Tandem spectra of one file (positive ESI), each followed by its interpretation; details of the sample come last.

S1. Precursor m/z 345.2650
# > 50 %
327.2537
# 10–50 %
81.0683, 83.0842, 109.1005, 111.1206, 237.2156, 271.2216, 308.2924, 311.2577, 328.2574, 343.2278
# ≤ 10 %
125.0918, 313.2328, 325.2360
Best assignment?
Ion formula probably C19H37O5+. A better scan would help confirm this. Retention 6.9 min.

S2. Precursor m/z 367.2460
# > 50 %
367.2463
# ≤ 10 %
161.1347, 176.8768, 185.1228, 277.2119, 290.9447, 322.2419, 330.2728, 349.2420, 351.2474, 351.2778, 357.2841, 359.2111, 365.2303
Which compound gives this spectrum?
Formula: undetermined. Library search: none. Retention 6.9 min.

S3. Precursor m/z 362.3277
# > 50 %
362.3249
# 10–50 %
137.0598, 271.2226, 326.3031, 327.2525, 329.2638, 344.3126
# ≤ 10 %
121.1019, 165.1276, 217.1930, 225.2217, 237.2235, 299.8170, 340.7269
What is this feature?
Ion formula probably C20H44NO4+. A better scan would help confirm this. Retention 7.1 min.

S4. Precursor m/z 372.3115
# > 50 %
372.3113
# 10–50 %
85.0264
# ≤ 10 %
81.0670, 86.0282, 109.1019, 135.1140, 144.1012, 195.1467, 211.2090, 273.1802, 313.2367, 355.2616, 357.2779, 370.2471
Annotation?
Composition C21H42NO4+; not identified further. Retention 7.1 min.

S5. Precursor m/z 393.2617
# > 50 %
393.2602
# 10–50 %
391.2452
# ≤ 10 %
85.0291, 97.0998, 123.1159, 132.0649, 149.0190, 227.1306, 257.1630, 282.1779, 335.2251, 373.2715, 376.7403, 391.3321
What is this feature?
Ion formula probably C21H38NaO5+. A better scan would help confirm this. Retention 7.0 min.

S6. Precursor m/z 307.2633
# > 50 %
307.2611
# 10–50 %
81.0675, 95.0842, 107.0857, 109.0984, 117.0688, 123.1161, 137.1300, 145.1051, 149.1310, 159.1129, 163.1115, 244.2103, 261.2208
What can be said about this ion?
Composition C20H35O2+; not identified further. Retention 6.9 min.

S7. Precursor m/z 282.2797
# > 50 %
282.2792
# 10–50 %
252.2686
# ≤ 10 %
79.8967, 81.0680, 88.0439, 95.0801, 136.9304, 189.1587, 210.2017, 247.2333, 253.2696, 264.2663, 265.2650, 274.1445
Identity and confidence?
Composition C18H36NO+; not identified further. Retention 7.0 min.

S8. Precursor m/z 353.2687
# > 50 %
261.2212 [C18H29O+ loss of C3H8O3], 353.2682
# 10–50 %
81.0678, 95.0852 [C7H11+], 109.0997 [C8H13+], 131.0866, 135.1153 [C10H15+], 177.1643, 243.2115
# ≤ 10 %
93.0692 [C7H9+], 123.1181, 149.1317 [C11H17+], 262.2267, 335.2554 [C21H35O3+ loss of H2O]
Identity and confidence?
A weak lead: MG 18:3, C21H36O4, [M+H]+. A better scan would help confirm this. Confidence 0.54. Retention 7.0 min.

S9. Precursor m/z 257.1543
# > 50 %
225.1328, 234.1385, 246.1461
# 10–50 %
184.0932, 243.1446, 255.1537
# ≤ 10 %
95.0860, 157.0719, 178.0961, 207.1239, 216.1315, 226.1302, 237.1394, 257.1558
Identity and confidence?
Ion formula probably C17H21O2+. Possibly formed in the source. Much of the strong signal is not assigned to this ion. Retention 6.8 min.

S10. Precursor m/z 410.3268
# > 50 %
357.2778 [C24H37O2+ loss of 2 H2O + NH3]
# 10–50 %
329.2459 [C22H33O2+ loss of C2H11NO2], 358.2830, 375.2878 [C24H39O3+ loss of H2O + NH3]
# ≤ 10 %
161.1308, 215.1814, 337.2559, 339.2722, 347.2584 [C22H35O3+ loss of C2H9NO], 355.2693, 373.2719, 395.2296, 408.3060, 410.3277 [C24H44NO4+ precursor]
Identity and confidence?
[M+NH4]+ of C24H40O4; probably ChenoDeoxyCholic acid, CC(CCC(=O)O)C1CCC2C3C(O)CC4CC(O)CCC4(C)C3CCC12C or a near isomer. Class: Steroids and steroid derivatives. Confidence 0.83. Retention 6.9 min.
Structure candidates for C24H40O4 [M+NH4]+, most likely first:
- Deoxycholic acid, CC(CCC(=O)O)C1CCC2C3CCC4CC(O)CCC4(C)C3CC(O)C12C (0.30)
- ChenoDeoxyCholic acid, CC(CCC(=O)O)C1CCC2C3C(O)CC4CC(O)CCC4(C)C3CCC12C (0.09)
- Hyodeoxycholic acid, CC(CCC(=O)O)C1CCC2C3CC(O)C4CC(O)CCC4(C)C3CCC12C (0.09)
- CC(CCC(=O)O)C1CCC2C3CCC4CC(O)CCC4(C)C3C(O)CC12C (0.05)
- not listed (0.47)

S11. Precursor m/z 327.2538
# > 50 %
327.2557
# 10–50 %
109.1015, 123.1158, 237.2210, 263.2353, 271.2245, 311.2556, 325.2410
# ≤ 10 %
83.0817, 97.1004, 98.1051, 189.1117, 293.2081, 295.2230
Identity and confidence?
Low-mass fragments fit 123.1158 C9H15+, 109.1015 C8H13+, 97.1004 C7H13+. Formula: undetermined. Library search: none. Retention 6.9 min.

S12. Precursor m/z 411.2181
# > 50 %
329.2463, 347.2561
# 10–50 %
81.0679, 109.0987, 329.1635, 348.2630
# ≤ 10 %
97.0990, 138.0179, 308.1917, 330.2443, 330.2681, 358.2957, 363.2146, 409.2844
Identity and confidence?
Ion formula probably C20H36NaO5S+. A better scan would help confirm this. Retention 7.1 min.

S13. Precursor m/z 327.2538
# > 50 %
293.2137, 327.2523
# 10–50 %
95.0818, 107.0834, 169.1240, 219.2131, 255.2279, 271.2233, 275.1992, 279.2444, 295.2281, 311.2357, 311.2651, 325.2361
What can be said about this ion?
Ion formula probably C19H35O4+. A better scan would help confirm this. Much of the strong signal is not assigned to this ion. Retention 7.0 min.

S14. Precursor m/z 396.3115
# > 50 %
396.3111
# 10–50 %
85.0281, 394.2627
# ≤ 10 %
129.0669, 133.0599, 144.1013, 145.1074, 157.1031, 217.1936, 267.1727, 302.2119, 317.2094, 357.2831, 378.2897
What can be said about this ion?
Composition C23H42NO4+; not identified further. A better scan would help confirm this. Retention 7.0 min.

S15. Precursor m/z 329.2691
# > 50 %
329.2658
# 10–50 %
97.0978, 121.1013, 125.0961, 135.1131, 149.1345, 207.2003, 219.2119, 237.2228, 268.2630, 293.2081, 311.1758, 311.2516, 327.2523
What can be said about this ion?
Ion formula probably C19H37O4+. Retention 7.0 min.

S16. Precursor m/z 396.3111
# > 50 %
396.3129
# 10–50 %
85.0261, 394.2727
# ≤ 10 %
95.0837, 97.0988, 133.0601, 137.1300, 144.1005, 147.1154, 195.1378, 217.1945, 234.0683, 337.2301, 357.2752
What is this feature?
Low-mass fragments fit 147.1154 C11H15+. Formula: undetermined. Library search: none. Retention 6.9 min.

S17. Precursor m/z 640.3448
# > 50 %
337.2747 [C24H35N+•], 640.3428 [C29H55NO12P+ precursor]
# 10–50 %
122.0580, 140.0731, 188.0918 [C8H14NO4+], 220.0367 [C7H11NO5P+], 283.2858, 338.2798, 556.2977, 557.3058 [C25H50O11P+ loss of C4H5NO], 604.3346
# ≤ 10 %
152.0702 [C8H10NO2+], 189.0918, 622.3444
Identity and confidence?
Ion formula probably C29H55NO12P+. Class: Glycerophospholipids. Confidence 0.56. Retention 7.1 min.
Structure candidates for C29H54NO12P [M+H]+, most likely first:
- Hexosyl LPE 18:2, CCCCCC=CCC=CCCCCCCCC(=O)OC(CO)COP(=O)(O)OCCNC1OC(CO)C(O)C(O)C1O (0.22)
- CCCCCC=CCC=CCCCCCCCC(=O)OCC(O)COP(=O)(O)OCCNCC1(O)OCC(O)C(O)C1O (0.08)
- CCCCCC=CCC=CCCCCCCCC(=O)OC(CO)COP(=O)(O)OCCNCC1(O)OCC(O)C(O)C1O (0.07)
- not listed (0.63)

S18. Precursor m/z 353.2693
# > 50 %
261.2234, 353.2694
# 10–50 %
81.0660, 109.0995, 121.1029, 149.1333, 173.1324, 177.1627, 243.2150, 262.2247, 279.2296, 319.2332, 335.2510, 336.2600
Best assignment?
Composition C21H37O4+; not identified further. Much of the strong signal is not assigned to this ion. Retention 7.0 min.

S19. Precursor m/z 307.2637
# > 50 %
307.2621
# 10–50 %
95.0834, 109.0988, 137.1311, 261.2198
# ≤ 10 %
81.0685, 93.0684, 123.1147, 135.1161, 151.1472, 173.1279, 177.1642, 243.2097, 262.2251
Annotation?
Composition C20H35O2+; not identified further. A better scan would help confirm this. Retention 6.9 min.

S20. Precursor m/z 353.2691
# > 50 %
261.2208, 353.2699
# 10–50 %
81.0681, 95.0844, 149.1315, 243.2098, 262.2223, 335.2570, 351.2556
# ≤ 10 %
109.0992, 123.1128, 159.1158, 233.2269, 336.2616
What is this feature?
Mass differences fit H2O to 335.2570. Tentative formulas, best first: C21H37O4+ 0.93. The first would be C21H36O4 as [M+H]+. If C21H37O4+: fragment formulas: 335.2570 C21H35O3+, 261.2208 C18H29O+, 243.2098 C18H27+, 159.1158 C12H15+, 149.1315 C11H17+, 95.0844 C7H11+. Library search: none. Retention 7.1 min.

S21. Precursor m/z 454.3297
# > 50 %
452.3122, 454.3298 [C22H49NO6P+ precursor]
# 10–50 %
104.1059 [C5H14NO+], 124.9989 [C2H6O4P+], 184.0721 [C5H15NO4P+], 287.2218, 311.2561 [C19H35O3+ loss of C3H14NO3P], 312.2646
# ≤ 10 %
85.0258, 86.0926, 181.0261 [C5H10O5P+], 240.1017, 401.3021, 434.2611
Best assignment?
Composition C22H49NO6P+; not identified further. Class: Glycerophospholipids. Confidence 1.00. Retention 7.0 min.

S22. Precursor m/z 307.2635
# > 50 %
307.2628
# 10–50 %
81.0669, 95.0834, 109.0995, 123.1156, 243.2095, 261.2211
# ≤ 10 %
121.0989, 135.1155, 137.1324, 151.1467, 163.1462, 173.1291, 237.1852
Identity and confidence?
Composition C20H35O2+; not identified further. A better scan would help confirm this. Retention 7.0 min.

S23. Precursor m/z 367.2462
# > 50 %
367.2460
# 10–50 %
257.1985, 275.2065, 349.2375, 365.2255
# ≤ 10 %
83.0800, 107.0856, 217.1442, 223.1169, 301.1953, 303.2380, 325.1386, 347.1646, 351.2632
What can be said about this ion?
Low-mass fragments fit 107.0856 C8H11+. Formula: undetermined. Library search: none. Retention 7.0 min.

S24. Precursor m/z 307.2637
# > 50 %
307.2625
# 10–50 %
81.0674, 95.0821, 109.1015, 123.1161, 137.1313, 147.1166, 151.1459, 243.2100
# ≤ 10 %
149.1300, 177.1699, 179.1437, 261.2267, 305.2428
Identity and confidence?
Composition C20H35O2+; not identified further. A better scan would help confirm this. Retention 6.9 min.

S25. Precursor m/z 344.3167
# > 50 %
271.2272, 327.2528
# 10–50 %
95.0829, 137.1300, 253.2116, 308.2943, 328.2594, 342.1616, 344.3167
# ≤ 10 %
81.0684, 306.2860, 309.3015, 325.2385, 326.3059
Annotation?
Composition C20H42NO3+; not identified further. Much of the strong signal is not assigned to this ion. Retention 6.9 min.

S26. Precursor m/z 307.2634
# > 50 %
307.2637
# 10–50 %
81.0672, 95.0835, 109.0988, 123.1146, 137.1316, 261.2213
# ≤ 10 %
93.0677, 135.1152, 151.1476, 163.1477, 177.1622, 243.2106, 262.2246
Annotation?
Composition C20H35O2+; not identified further. A better scan would help confirm this. Retention 7.0 min.

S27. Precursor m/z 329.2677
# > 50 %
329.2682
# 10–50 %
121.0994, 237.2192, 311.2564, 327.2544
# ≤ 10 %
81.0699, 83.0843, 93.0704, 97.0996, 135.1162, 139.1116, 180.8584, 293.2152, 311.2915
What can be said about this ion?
Composition C19H37O4+; not identified further. Retention 7.1 min.

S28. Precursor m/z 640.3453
# > 50 %
337.2722 [C21H37O3+], 640.3424 [C29H55NO12P+ precursor]
# 10–50 %
120.0811 [C8H10N+], 140.0694 [C7H10NO2+], 152.0725, 188.0920, 206.1034, 282.2792 [C18H36NO+], 300.2956, 338.2823 [C24H36N+], 556.2988, 604.3309, 622.3307 [C29H53NO11P+ loss of H2O]
# ≤ 10 %
311.2280
What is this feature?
[M+H]+ of C29H54NO12P; a weak lead is CCCCCC=CCC=CCCCCCCCC(=O)OCC(O)COP(=O)(O)OCCNCC1(O)OCC(O)C(O)C1O or something close to it. Class: Glycerophospholipids. A better scan would help confirm this. Confidence 0.50. Retention 7.1 min.
Structure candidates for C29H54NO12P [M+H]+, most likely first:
- CCCCCC=CCC=CCCCCCCCC(=O)OCC(O)COP(=O)(O)OCCNCC1(O)OCC(O)C(O)C1O (0.36)
- CCCCCC=CCC=CCCCCCCCC(=O)OC(CO)COP(=O)(O)OCCNCC1(O)OCC(O)C(O)C1O (0.22)
- Hexosyl LPE 18:2, CCCCCC=CCC=CCCCCCCCC(=O)OC(CO)COP(=O)(O)OCCNC1OC(CO)C(O)C(O)C1O (0.05)
- not listed (0.37)

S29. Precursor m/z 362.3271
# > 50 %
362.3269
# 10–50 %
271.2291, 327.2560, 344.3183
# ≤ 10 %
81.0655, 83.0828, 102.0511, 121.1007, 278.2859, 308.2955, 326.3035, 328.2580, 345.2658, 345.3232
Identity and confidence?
Ion formula probably C20H44NO4+. A better scan would help confirm this. Retention 7.0 min.

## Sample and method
Source: Mus musculus
Mass spectrometer: maXis
Preparation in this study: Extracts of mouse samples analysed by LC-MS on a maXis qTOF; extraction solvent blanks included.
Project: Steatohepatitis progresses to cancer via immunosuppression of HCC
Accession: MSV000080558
